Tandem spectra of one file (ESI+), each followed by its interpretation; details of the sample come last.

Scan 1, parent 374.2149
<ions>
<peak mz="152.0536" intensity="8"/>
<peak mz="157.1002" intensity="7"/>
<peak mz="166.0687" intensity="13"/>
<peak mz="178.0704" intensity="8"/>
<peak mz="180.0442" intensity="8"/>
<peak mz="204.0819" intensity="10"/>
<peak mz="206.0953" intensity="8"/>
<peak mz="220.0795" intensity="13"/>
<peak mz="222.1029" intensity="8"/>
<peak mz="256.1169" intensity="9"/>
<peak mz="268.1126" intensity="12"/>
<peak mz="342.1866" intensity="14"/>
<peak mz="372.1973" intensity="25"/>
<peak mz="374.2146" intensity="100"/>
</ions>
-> Losses from the precursor: CH4O to 342.1866. RT 2.9 min.

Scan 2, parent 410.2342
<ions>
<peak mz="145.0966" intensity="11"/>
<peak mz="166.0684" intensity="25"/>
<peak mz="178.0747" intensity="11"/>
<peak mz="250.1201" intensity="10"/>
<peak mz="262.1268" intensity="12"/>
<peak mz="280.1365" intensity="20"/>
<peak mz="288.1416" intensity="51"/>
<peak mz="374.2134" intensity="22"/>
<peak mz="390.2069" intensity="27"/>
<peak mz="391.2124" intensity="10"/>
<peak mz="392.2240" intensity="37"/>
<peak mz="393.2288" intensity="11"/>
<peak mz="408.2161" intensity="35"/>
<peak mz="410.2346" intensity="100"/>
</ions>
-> Ion formula probably C22H36NO4S+. A better scan would help confirm this. RT 2.9 min.

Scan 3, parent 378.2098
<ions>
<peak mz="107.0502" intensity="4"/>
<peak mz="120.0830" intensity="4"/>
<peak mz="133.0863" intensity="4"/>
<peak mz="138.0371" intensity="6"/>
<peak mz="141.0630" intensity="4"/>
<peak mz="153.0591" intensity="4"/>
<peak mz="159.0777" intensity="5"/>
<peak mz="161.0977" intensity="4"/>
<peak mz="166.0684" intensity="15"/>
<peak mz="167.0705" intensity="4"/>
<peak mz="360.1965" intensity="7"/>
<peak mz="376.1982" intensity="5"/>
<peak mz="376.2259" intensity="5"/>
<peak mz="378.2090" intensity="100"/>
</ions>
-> By mass alone: 133.0863 C6H13O3+. RT 3.1 min.

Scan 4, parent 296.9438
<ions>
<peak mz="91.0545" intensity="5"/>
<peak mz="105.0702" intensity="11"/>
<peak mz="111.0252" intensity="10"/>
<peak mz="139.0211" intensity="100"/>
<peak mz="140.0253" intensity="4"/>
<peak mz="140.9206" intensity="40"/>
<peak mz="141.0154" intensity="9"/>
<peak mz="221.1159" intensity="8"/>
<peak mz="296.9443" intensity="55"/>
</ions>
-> By mass alone: 91.0545 C7H7+. RT 3.2 min.

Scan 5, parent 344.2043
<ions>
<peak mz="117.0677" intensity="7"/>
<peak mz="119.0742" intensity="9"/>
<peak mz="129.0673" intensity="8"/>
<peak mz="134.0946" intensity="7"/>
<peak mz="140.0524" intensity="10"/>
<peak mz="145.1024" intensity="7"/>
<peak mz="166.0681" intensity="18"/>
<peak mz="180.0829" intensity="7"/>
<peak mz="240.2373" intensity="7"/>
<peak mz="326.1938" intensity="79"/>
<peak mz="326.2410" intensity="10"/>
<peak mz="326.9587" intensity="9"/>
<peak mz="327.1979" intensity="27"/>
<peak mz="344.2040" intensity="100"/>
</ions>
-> Losses from the precursor: H2O to 326.1938. RT 3.4 min.

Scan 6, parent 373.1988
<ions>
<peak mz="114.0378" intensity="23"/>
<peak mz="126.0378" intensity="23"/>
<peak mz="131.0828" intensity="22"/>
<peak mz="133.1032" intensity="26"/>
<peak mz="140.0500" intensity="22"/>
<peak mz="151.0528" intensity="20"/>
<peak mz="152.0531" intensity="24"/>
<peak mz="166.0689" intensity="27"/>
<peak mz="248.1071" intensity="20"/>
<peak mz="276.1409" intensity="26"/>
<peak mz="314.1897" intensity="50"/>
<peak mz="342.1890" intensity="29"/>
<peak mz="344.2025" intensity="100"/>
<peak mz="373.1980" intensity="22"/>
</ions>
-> Ion formula probably C20H30NaO5+. A better scan would help confirm this. Much of the strong signal is not assigned to this ion. RT 3.6 min.

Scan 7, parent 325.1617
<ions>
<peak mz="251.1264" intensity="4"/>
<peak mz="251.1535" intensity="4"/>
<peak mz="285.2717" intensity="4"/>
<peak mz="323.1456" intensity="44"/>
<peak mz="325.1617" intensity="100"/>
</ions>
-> Ion formula probably C15H26NaO6+. This ion alone may not settle the call. RT 3.7 min.

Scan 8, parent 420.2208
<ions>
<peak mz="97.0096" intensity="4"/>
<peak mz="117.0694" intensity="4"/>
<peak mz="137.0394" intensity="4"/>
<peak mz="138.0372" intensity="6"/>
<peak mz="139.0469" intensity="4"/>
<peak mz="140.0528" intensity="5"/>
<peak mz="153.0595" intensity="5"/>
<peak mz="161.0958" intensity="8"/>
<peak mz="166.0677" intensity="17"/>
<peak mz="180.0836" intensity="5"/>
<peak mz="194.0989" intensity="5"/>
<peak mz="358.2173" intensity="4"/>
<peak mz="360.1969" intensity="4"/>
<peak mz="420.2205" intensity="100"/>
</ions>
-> By mass alone: 117.0694 C9H9+. RT 3.8 min.

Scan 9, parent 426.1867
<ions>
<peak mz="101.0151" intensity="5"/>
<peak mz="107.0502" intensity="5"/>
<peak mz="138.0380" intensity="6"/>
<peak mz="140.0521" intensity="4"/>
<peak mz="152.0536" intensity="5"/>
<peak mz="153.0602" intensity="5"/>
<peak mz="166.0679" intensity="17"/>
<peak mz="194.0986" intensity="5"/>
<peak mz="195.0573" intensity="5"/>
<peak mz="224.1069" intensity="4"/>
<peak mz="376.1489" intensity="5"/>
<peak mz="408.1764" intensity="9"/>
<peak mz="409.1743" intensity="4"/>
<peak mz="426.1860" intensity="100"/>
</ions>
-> Tentative formulas, best first: C22H33ClNO3S+ (91% of fragment height). Losses from the precursor: H2O to 408.1764. By mass alone: 107.0502 C7H7O+. RT 4.0 min.

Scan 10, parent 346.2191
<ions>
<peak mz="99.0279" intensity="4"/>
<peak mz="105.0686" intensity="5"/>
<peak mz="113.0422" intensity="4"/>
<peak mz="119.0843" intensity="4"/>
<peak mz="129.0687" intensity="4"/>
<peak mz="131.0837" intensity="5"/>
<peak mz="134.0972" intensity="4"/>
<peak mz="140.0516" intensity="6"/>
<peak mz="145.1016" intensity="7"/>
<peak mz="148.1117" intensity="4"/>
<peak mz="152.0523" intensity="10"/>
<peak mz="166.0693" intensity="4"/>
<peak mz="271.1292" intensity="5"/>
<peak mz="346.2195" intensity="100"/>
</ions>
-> By mass alone: 148.1117 C10H14N+, 145.1016 C11H13+, 134.0972 C9H12N+. RT 4.0 min.

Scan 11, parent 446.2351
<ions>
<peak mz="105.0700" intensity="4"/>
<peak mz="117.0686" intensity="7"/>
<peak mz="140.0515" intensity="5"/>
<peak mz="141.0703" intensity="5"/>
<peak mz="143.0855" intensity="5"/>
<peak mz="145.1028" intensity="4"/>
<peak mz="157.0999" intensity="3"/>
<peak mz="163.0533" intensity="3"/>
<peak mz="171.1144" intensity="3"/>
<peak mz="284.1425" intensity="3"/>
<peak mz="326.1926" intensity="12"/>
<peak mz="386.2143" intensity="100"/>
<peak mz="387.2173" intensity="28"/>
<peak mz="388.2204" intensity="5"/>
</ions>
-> Losses from the precursor: C2H4O2 to 386.2143. By mass alone: 143.0855 C11H11+. RT 4.0 min.

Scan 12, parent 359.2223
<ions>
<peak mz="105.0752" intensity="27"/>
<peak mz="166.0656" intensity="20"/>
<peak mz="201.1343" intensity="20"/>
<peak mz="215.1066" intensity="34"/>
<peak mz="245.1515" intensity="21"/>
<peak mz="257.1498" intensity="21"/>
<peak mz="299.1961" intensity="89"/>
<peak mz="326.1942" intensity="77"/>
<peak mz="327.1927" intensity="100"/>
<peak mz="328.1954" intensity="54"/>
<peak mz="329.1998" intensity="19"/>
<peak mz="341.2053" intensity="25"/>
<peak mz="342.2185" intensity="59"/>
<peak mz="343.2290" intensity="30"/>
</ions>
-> The ion is C22H31O4+. RT 4.1 min.

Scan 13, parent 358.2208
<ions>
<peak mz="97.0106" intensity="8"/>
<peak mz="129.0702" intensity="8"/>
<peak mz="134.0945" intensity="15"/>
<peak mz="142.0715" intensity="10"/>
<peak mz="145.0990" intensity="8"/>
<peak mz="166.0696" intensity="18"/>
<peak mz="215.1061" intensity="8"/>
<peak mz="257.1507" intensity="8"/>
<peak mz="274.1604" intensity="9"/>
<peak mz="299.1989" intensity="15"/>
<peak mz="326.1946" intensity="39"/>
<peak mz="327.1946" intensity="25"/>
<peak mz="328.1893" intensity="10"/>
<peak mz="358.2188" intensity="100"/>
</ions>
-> Losses from the precursor: CH4O to 326.1946. By mass alone: 129.0702 C10H9+. RT 4.1 min.

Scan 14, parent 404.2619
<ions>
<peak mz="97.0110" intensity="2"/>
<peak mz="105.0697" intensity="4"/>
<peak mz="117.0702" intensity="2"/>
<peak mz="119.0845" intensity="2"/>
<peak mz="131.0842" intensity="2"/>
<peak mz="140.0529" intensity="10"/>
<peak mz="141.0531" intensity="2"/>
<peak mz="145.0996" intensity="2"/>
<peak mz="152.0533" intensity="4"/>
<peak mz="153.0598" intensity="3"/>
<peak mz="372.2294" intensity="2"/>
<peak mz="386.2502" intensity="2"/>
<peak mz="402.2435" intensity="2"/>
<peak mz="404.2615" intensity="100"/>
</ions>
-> Tentative formulas, best first: C24H38NO2S+ (77% of fragment height). Top candidate: [M+H]+ of C24H37NO2S. Assuming C24H38NO2S+: fragment formulas: 386.2502 C24H36NOS+, 152.0533 C8H10NS+, 140.0529 C7H10NS+, 119.0845 C9H11+, 117.0702 C9H9+, 105.0697 C8H9+, 97.0110 C5H5S+. Losses from the precursor: H2O to 386.2502. RT 4.2 min.

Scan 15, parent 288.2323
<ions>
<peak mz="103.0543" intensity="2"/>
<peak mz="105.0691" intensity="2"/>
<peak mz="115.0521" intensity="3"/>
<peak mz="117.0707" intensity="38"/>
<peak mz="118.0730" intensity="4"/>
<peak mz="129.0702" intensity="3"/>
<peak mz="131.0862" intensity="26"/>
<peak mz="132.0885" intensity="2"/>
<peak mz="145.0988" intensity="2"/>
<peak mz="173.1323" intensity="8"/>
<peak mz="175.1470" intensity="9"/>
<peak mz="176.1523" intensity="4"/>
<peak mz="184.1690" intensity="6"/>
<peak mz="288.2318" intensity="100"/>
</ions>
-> Likely formula C19H29NO ([M+H]+, ion C19H30NO+). RT 4.4 min.
Peaks: 288.2318 precursor; 184.1690 C11H22NO+; 175.1470 C13H19+; 173.1323 C13H17+; 131.0862 C10H11+; 129.0702 C10H9+; 117.0707 C9H9+; 105.0691 C8H9+; 103.0543 C8H7+

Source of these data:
Organism or sample type: Cyanobacteria
Mass spectrometer: maXis
Study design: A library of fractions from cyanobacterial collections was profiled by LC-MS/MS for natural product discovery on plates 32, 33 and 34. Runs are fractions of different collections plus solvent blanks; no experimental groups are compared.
Dataset: Cyanobacteria Plate 32 33 34
Tags: cyanobacterial extracts
